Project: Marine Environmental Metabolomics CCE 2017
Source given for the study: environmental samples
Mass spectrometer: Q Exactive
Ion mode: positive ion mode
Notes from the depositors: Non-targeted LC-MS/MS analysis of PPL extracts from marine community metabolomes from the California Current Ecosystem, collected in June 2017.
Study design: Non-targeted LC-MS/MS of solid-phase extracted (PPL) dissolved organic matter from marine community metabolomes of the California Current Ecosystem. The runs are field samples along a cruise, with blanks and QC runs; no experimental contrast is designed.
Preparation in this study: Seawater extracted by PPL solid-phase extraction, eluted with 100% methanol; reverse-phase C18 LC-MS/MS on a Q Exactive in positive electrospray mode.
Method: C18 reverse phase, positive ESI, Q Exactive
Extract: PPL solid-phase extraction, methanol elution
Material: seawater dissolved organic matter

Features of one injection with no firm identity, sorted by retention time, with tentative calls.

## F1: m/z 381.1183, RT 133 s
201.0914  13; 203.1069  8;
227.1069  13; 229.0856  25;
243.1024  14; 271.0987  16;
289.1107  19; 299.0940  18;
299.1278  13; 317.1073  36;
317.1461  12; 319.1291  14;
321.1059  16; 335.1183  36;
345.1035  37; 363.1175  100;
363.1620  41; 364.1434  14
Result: No annotation.

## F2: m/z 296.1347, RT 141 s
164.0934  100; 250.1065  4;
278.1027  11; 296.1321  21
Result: Fragments with one fitting formula: 164.0934 C7H10N5+.

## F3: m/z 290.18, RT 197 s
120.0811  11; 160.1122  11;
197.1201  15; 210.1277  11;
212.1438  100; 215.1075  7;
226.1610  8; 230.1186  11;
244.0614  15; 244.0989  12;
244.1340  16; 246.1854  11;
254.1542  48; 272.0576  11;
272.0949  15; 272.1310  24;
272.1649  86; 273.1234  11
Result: Unassigned.

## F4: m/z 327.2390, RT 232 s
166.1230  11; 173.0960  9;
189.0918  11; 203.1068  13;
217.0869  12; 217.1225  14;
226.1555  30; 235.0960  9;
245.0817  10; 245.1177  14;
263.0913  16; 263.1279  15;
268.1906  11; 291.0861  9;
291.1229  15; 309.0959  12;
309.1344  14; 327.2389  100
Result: Fragments with one fitting formula: 166.1230 C10H16NO+.

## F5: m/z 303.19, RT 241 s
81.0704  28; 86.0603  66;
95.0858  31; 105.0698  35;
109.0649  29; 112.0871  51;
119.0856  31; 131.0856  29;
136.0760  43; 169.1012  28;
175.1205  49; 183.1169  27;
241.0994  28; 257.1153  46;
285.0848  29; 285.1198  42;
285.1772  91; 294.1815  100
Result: Fragments with one fitting formula: 112.0871 C5H10N3+, 105.0698 C8H9+, 86.0603 C4H8NO+.

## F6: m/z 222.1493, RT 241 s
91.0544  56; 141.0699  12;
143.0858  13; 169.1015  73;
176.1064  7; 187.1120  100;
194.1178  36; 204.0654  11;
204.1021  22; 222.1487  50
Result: Fragments with one fitting formula: 91.0544 C7H7+. Possible markers: 91.0544 (benzyl or tropylium).

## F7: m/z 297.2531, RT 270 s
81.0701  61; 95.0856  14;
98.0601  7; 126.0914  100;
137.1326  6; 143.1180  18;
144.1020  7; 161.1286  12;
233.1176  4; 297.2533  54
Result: Fragments with one fitting formula: 143.1180 C7H15N2O+, 126.0914 C7H12NO+, 81.0701 C6H9+.

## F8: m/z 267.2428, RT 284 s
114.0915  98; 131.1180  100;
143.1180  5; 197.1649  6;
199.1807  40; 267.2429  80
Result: Fragments with one fitting formula: 131.1180 C6H15N2O+, 114.0915 C6H12NO+.

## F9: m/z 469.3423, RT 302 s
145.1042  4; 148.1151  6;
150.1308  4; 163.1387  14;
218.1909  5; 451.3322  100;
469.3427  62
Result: No annotation.

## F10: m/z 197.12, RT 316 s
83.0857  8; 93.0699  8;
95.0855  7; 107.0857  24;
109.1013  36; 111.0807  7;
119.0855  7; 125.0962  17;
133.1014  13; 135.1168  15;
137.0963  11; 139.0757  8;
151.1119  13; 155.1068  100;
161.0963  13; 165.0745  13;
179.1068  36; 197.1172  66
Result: No confident match or formula.

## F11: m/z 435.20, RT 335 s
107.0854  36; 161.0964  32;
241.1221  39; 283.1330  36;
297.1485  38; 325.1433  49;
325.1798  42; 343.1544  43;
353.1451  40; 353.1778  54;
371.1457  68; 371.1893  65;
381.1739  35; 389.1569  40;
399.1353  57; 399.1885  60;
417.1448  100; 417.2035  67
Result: Fragments with one fitting formula: 107.0854 C8H11+.

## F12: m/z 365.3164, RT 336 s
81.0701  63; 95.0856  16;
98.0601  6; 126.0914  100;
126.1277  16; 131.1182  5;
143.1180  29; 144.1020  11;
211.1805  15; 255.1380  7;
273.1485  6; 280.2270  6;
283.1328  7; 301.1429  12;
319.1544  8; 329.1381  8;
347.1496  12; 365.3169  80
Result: Fragments with one fitting formula: 143.1180 C7H15N2O+, 126.0914 C7H12NO+, 81.0701 C6H9+.

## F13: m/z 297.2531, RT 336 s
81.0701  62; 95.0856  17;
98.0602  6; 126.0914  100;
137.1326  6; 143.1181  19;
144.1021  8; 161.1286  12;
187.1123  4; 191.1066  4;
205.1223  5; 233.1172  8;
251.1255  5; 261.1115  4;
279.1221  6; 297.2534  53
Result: Fragments with one fitting formula: 143.1181 C7H15N2O+, 126.0914 C7H12NO+, 81.0701 C6H9+.

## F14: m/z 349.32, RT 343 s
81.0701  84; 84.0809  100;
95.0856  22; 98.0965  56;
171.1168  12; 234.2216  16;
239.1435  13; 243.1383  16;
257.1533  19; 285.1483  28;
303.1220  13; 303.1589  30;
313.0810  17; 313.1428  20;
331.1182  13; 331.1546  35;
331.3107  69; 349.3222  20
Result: Fragments with one fitting formula: 98.0965 C6H12N+, 84.0809 C5H10N+, 81.0701 C6H9+. Possible markers: 84.0809 (lysine or pipecolate immonium).

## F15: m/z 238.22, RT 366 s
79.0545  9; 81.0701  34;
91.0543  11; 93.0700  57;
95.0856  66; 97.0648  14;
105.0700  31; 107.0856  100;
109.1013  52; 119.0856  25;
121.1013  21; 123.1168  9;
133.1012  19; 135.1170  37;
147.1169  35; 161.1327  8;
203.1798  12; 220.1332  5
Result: Unassigned.

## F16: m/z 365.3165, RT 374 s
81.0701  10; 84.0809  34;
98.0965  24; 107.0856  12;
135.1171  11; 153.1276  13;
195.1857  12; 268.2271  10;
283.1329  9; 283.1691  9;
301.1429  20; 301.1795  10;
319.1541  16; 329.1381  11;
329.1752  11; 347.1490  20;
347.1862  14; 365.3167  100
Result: Fragments with one fitting formula: 153.1276 C10H17O+, 98.0965 C6H12N+, 84.0809 C5H10N+. Possible markers: 84.0809 (lysine or pipecolate immonium).

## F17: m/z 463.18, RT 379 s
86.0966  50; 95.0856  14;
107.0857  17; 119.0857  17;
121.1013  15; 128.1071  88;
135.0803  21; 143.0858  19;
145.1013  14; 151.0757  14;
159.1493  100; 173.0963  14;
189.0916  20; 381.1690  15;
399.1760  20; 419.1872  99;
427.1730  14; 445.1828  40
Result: Fragments with one fitting formula: 159.1493 C8H19N2O+, 128.1071 C7H14NO+, 86.0966 C5H12N+. Possible markers: 86.0966 (leucine or isoleucine immonium).

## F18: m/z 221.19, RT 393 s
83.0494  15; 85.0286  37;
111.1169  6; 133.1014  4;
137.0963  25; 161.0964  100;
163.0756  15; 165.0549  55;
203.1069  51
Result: Fragments with one fitting formula: 137.0963 C9H13O+, 111.1169 C8H15+, 83.0494 C5H7O+.

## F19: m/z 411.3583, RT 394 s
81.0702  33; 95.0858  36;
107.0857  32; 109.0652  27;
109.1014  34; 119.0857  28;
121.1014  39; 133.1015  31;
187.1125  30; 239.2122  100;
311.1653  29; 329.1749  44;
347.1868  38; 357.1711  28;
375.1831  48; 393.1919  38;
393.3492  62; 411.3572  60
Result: Fragments with one fitting formula: 121.1014 C9H13+, 109.1014 C8H13+, 95.0858 C7H11+.

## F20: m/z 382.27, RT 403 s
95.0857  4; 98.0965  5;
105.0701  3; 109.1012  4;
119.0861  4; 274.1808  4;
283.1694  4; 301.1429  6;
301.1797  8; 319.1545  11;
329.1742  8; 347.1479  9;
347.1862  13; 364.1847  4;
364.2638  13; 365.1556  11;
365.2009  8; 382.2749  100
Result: Fragments with one fitting formula: 119.0861 C9H11+, 98.0965 C6H12N+, 95.0857 C7H11+.

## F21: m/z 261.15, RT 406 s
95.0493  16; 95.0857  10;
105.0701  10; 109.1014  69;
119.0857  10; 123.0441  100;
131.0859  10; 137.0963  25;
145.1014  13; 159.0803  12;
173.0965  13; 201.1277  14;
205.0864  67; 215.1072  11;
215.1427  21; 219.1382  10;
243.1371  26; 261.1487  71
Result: Fragments with one fitting formula: 137.0963 C9H13O+, 123.0441 C7H7O2+, 109.1014 C8H13+.

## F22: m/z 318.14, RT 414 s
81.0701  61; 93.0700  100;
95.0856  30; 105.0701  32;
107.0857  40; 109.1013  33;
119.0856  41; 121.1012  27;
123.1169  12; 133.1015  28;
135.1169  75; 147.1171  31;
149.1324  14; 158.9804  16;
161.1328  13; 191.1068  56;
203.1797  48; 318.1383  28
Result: Fragments with one fitting formula: 107.0857 C8H11+, 93.0700 C7H9+, 81.0701 C6H9+.

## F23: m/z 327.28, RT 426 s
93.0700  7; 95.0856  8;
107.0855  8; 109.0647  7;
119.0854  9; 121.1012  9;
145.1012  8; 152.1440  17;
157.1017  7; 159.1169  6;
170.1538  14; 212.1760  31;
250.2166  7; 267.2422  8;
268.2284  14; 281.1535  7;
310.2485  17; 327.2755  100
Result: Fragments with one fitting formula: 152.1440 C10H18N+, 121.1012 C9H13+, 119.0854 C9H11+.

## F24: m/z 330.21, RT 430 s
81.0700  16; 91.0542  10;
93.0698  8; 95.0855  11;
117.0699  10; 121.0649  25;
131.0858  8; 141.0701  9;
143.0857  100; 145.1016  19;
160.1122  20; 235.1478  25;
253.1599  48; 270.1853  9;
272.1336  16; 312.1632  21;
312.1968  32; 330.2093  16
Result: Fragments with one fitting formula: 121.0649 C8H9O+, 95.0855 C7H11+, 81.0700 C6H9+.

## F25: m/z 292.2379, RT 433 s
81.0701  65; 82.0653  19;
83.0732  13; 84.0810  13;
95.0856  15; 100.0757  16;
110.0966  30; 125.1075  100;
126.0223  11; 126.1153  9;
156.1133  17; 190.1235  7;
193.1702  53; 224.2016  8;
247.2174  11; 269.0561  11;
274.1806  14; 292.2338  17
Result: Fragments with one fitting formula: 125.1075 C7H13N2+, 110.0966 C7H12N+, 81.0701 C6H9+.
